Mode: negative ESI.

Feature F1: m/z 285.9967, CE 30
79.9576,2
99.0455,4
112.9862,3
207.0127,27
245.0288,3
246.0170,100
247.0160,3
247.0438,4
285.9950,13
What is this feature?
Likely multiply charged ion. Another ion of the same compound would help confirm this. RT = 0.9 min

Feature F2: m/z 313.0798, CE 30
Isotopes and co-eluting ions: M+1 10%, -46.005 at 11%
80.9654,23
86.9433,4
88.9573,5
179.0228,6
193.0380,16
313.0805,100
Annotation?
Tentative composition C10H17O11-. Another ion of the same compound would help confirm this. RT = 0.8 min

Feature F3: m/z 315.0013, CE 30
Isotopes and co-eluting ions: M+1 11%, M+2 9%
52.0519,16
88.0474,11
145.8783,12
235.0445,54 <C12H11O3S->
315.0016,100 <C12H11O6S2- precursor>
Annotation?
Tentative composition C12H11O6S2-. RT = 0.9 min

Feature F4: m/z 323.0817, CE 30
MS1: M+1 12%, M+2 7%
80.9656,27 <HO3S->
81.0278,9
90.9862,100 <C2H3O2S->
168.9895,9
178.9666,40 <C4H3O6S->
323.0826,18 <C12H19O8S- precursor>
Annotation?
Tentative composition C12H19O8S-. RT = 1.1 min

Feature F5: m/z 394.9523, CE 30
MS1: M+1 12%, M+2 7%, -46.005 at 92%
80.9656,2
99.0453,3
112.9865,5 <C2H2NaO4->
190.9550,12
194.8137,2
214.1953,2
218.9510,14
258.9439,7
262.0555,2
348.9466,100
349.9488,5
354.0296,11
355.0381,5
356.0432,2
366.9573,82 <C12H8NaO8S2->
367.9576,3
389.9745,13
Annotation?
Tentative composition C13H8NaO9S2-. Another ion of the same compound would help confirm this. RT = 0.9 min

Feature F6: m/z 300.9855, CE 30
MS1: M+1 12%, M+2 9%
99.0091,4 <C4H3O3->
221.0284,56 <C11H9O3S->
222.0309,2
261.0232,1
300.9855,100 <C11H9O6S2- precursor>
Which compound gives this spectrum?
Ion C11H9O6S2-, likely [M-H]- of C11H10O6S2; structure open. RT = 0.9 min

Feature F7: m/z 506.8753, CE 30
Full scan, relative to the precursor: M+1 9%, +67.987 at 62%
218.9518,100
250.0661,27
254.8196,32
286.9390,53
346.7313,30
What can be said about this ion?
Likely inorganic or metal-containing ion. RT = 0.9 min

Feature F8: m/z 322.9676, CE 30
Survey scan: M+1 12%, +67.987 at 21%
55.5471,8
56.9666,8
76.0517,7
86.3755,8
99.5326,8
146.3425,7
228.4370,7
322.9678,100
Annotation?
Composition C11H8NaO6S2-; not identified further. Another ion of the same compound would help confirm this. RT = 0.9 min

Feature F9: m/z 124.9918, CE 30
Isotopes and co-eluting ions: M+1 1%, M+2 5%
56.9231,3
81.0348,5
96.9605,68 <HO4S->
124.9919,100 <C2H5O4S- precursor>
Best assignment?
Ion C2H5O4S-, likely [M-H]- of C2H6O4S; structure open. RT = 0.9 min.
Ranked candidates for C2H6O4S [M-H]-: Isethionic acid, O=S(=O)(O)CCO (0.43) | Ethyl sulfate, CCOS(=O)(=O)O (0.14) | other (0.43)

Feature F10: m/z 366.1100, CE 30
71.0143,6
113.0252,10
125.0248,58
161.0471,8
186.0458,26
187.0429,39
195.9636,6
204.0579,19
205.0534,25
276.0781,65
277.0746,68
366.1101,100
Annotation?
Neutral losses: C6H10O5 to 204.0579, C6H12O6 to 186.0458. RT = 0.8 min

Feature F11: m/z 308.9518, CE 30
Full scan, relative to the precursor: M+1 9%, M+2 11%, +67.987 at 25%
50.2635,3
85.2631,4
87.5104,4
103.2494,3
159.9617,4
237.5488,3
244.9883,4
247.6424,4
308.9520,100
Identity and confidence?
Composition C10H6NaO6S2-; not identified further. Another ion of the same compound would help confirm this. RT = 0.9 min

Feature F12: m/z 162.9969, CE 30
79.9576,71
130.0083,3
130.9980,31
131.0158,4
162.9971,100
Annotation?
Likely multiply charged ion. Another ion of the same compound would help confirm this. The spectrum may be mixed. RT = 0.8 min

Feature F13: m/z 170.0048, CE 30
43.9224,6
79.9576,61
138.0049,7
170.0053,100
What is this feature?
Likely multiply charged ion. Another ion of the same compound would help confirm this. The spectrum may be mixed. RT = 0.9 min

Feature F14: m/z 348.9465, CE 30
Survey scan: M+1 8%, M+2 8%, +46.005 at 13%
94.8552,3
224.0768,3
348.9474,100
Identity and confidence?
Tentative composition C12H6NaO7S2-. Another ion of the same compound would help confirm this. RT = 0.9 min

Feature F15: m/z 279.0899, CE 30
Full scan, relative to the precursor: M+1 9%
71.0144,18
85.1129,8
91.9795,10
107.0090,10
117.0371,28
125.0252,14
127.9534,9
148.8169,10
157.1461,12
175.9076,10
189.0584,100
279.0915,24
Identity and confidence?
Neutral losses: C6H10O5 to 117.0371. RT = 0.9 min

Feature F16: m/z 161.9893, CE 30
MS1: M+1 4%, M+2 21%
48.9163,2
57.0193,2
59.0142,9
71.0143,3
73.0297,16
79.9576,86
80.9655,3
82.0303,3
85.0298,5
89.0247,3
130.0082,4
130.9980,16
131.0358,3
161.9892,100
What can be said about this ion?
Likely multiply charged ion. Another ion of the same compound would help confirm this. RT = 0.9 min

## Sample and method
Instrument: Thermo Orbitrap Exploris 120
Strain: isolate FR1
Material: sterilized milk culture
Group: thermophile
Treatment: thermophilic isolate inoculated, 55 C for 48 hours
Method: negative ion mode
This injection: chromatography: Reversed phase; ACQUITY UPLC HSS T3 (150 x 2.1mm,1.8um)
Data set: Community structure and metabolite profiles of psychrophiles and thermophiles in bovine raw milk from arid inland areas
